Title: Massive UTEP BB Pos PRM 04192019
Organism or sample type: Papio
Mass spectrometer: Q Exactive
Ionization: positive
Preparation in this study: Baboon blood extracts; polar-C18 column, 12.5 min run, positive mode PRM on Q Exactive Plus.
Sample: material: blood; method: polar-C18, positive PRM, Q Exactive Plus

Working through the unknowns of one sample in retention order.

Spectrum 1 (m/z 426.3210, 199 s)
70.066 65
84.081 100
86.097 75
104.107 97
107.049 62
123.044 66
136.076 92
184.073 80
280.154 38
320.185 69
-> Candidate ion formulas, none certain: C24H44NO5+ (score 0.52, explains 78%). If C24H44NO5+: main product ions: 123.044 C7H7O2+, 107.049 C7H7O+.

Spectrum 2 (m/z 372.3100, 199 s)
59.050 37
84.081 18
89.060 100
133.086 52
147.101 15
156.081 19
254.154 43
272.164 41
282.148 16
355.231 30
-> Best ion formula, uncertain: C21H42NO4+.
Annotated peaks: 59.050 C3H7O+; 84.081 C5H10N+; 147.101 C7H15O3+

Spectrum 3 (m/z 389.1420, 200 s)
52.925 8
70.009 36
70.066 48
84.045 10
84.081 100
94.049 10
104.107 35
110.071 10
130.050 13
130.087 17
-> Small ions: 130.050 C5H8NO3+, 104.107 C5H14NO+, 84.081 C5H10N+, 84.045 C4H6NO+, 70.066 C4H8N+.

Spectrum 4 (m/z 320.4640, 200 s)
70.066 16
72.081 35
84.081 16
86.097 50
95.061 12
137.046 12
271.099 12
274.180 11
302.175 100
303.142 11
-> Small ions: 95.061 C5H7N2+, 86.097 C5H12N+, 84.081 C5H10N+, 72.081 C4H10N+, 70.066 C4H8N+.

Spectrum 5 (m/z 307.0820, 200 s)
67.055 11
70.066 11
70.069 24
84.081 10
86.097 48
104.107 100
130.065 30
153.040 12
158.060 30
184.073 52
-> Small ions: 130.065 C9H8N+, 104.107 C5H14NO+, 86.097 C5H12N+, 84.081 C5H10N+, 70.066 C4H8N+, 67.055 C5H7+.

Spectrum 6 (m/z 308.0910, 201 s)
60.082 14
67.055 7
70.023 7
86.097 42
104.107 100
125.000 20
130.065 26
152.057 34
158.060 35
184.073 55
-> Candidate ion formulas, none certain: C10H18N3O6S+ (score 0.18, explains 91%). Small ions: 104.107 C5H14NO+, 86.097 C5H12N+, 67.055 C5H7+, 60.082 C3H10N+.

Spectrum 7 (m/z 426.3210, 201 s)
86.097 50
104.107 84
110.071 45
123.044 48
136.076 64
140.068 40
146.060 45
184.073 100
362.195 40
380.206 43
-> Small ions: 104.107 C5H14NO+, 86.097 C5H12N+.

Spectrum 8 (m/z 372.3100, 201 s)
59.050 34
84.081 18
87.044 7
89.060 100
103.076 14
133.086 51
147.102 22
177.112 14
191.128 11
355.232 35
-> Best ion formula, uncertain: C21H42NO4+.
Annotated peaks: 59.050 C3H7O+; 84.081 C5H10N+; 87.044 C4H7O2+; 103.076 C5H11O2+; 147.102 C7H15O3+; 191.128 C9H19O4+

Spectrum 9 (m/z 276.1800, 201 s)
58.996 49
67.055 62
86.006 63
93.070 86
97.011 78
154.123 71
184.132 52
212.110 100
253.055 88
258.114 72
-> The ion is C13H26NO5+. A better scan would help confirm this.

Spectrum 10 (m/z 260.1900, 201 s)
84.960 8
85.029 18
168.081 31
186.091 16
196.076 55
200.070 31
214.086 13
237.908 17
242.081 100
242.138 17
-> No annotation.

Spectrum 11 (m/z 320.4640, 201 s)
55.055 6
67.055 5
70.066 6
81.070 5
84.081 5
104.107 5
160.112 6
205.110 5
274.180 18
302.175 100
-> Small ions: 81.070 C6H9+, 70.066 C4H8N+, 55.055 C4H7+.

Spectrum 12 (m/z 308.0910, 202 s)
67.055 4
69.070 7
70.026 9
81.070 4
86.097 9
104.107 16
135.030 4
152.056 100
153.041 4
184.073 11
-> Best ion formula, uncertain: C17H11N5Na+. A better scan would help confirm this. Some main peaks are unassigned, so the spectrum may be mixed.

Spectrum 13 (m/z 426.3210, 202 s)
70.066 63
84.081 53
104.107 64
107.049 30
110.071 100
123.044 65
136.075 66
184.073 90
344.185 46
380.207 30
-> Small ions: 104.107 C5H14NO+, 84.081 C5H10N+, 70.066 C4H8N+.

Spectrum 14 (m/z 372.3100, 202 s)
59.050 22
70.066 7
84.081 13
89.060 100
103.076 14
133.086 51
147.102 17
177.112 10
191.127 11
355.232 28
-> Best ion formula, uncertain: C21H42NO4+.
Annotated peaks: 59.050 C3H7O+; 70.066 C4H8N+; 84.081 C5H10N+; 103.076 C5H11O2+; 147.102 C7H15O3+; 191.127 C9H19O4+

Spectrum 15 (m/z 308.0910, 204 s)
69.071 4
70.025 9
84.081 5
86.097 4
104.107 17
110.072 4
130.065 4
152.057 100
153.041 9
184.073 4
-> Best ion formula, uncertain: C17H11N5Na+. A better scan would help confirm this. Some main peaks are unassigned, so the spectrum may be mixed.

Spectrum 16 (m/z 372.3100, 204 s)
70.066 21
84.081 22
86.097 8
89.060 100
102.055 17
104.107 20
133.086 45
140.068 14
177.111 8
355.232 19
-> Best ion formula, uncertain: C21H42NO4+.
Annotated peaks: 70.066 C4H8N+; 84.081 C5H10N+; 86.097 C5H12N+; 102.055 C4H8NO2+; 104.107 C5H14NO+

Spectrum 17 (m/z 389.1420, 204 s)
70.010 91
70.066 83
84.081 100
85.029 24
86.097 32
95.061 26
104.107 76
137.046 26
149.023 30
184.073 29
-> Small ions: 104.107 C5H14NO+, 95.061 C5H7N2+, 86.097 C5H12N+, 85.029 C4H5O2+, 84.081 C5H10N+, 70.066 C4H8N+.

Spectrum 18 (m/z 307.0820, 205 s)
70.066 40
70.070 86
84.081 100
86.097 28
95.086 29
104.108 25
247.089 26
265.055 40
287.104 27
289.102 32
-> Small ions: 104.108 C5H14NO+, 95.086 C7H11+, 86.097 C5H12N+, 84.081 C5H10N+, 70.066 C4H8N+.

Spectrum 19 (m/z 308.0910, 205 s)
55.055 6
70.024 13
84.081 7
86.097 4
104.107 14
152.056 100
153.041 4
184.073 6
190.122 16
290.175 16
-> Best ion formula, uncertain: C17H11N5Na+. A better scan would help confirm this. Some main peaks are unassigned, so the spectrum may be mixed.

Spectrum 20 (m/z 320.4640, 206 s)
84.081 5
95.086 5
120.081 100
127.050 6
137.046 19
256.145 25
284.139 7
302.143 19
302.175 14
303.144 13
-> Small ions: 120.081 C8H10N+, 95.086 C7H11+, 84.081 C5H10N+.

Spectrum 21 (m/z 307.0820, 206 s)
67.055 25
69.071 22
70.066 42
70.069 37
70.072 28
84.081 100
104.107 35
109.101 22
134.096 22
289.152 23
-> Small ions: 109.101 C8H13+, 104.107 C5H14NO+, 84.081 C5H10N+, 70.066 C4H8N+, 69.071 C5H9+, 67.055 C5H7+.

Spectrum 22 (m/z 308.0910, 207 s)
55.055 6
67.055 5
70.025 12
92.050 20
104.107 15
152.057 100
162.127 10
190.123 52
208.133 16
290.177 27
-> Best ion formula, uncertain: C17H11N5Na+. A better scan would help confirm this. Some main peaks are unassigned, so the spectrum may be mixed.

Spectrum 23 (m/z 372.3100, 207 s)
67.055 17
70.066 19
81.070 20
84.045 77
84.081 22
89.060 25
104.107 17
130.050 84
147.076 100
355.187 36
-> Best ion formula, uncertain: C21H42NO4+. The call may need more than this one scan.
Annotated peaks: 67.055 C5H7+; 70.066 C4H8N+; 81.070 C6H9+; 84.045 C4H6NO+; 84.081 C5H10N+; 104.107 C5H14NO+; 130.050 C5H8NO3+

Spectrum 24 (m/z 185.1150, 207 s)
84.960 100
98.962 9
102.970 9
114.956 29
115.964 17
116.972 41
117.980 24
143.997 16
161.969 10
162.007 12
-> Reads as inorganic or metal-containing ion. A better scan would help confirm this.

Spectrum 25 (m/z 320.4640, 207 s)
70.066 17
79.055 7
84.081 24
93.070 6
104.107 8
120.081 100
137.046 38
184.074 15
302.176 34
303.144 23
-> Small ions: 104.107 C5H14NO+, 93.070 C7H9+, 84.081 C5H10N+, 79.055 C6H7+, 70.066 C4H8N+.

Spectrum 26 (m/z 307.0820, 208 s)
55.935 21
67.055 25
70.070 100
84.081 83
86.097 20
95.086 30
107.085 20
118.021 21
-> Small ions: 95.086 C7H11+, 86.097 C5H12N+, 84.081 C5H10N+, 67.055 C5H7+.

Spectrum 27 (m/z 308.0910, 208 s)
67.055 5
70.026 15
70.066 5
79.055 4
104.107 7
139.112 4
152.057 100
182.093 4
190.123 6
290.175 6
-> Best ion formula, uncertain: C17H11N5Na+. A better scan would help confirm this. Some main peaks are unassigned, so the spectrum may be mixed.

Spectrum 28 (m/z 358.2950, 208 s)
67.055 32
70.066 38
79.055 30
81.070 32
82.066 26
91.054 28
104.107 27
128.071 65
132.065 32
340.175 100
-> Best ion formula, uncertain: C20H40NO4+. A better scan would help confirm this.
Annotated peaks: 67.055 C5H7+; 70.066 C4H8N+; 79.055 C6H7+; 81.070 C6H9+; 82.066 C5H8N+; 91.054 C7H7+; 104.107 C5H14NO+; 128.071 C6H10NO2+; 132.065 C5H10NO3+

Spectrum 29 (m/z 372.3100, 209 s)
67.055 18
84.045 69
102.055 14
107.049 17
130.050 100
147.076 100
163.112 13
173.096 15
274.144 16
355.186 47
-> Best ion formula, uncertain: C21H42NO4+. The call may need more than this one scan.
Annotated peaks: 67.055 C5H7+; 84.045 C4H6NO+; 102.055 C4H8NO2+; 107.049 C7H7O+; 130.050 C5H8NO3+; 163.112 C11H15O+; 173.096 C12H13O+

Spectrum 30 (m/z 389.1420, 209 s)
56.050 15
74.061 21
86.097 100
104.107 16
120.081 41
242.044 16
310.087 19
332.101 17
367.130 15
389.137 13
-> Small ions: 104.107 C5H14NO+, 86.097 C5H12N+, 74.061 C3H8NO+, 56.050 C3H6N+.

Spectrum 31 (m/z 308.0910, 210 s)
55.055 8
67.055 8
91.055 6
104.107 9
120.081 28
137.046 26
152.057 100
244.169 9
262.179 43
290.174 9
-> Best ion formula, uncertain: C17H11N5Na+. A better scan would help confirm this. Some main peaks are unassigned, so the spectrum may be mixed.

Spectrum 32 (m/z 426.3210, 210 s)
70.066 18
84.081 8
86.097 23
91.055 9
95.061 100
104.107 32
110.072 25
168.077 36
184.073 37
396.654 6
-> Small ions: 104.107 C5H14NO+, 95.061 C5H7N2+, 91.055 C7H7+, 86.097 C5H12N+, 84.081 C5H10N+, 70.066 C4H8N+.

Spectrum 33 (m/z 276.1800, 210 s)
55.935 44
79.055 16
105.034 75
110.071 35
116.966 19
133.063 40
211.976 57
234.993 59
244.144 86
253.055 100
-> Small ions: 79.055 C6H7+.

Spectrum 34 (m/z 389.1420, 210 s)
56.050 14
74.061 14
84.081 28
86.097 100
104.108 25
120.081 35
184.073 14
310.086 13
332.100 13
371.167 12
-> Small ions: 104.108 C5H14NO+, 86.097 C5H12N+, 84.081 C5H10N+, 74.061 C3H8NO+, 56.050 C3H6N+.
